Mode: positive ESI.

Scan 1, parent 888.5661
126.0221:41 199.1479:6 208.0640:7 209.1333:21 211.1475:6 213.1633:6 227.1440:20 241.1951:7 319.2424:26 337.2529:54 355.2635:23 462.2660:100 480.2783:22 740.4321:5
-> Tentative composition C50H82NO10S+. Another ion of the same compound would help confirm this. Confidence 0.85. tR 320 s.

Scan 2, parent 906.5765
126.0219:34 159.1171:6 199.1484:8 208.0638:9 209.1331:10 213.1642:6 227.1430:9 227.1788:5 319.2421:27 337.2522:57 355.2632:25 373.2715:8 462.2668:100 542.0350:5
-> Tentatively CC(CCC(=O)OC1CCC2(C)C(C1)CC(O)C1C2CC(O)C2(C)C(C(C)CCC(=O)NCCS(=O)(=O)O)CCC12)C1CCC2C3C(O)CC4CC(O)CCC4(C)C3CC(O)C12C or a related isomer (C50H83NO11S, [M+H]+). Class: Steroids and steroid derivatives. Confidence 0.52. tR 319 s.
Ranked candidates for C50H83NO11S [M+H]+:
  CC(CCC(=O)OC1CCC2(C)C(C1)CC(O)C1C2CC(O)C2(C)C(C(C)CCC(=O)NCCS(=O)(=O)O)CCC12)C1CCC2C3C(O)CC4CC(O)CCC4(C)C3CC(O)C12C 29%
  CC(CCC(=O)NCCS(=O)(=O)OC1CCC2(C)C(C1)CC(O)C1C2CC(O)C2(C)C(C(C)CCC(=O)O)CCC12)C1CCC2C3C(O)CC4CC(O)CCC4(C)C3CC(O)C12C 6%
  not listed 65%

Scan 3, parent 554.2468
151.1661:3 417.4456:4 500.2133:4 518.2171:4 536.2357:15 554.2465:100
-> Mass differences fit H2O to 536.2357. Tentative formulas, best first: C34H37NO4P+ (score 0.69, explains 51%). Top candidate: [M+H]+ of C34H36NO4P. tR 279 s.

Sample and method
Acquired on: Q Exactive
Preparation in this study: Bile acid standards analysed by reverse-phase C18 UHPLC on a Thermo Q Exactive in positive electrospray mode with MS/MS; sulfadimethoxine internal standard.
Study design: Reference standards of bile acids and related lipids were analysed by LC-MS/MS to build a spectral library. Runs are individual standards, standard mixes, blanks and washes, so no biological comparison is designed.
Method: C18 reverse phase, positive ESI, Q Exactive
Run type: standard
Material: taurocholic acid
Project: ONR Primary Bile acids
Accession: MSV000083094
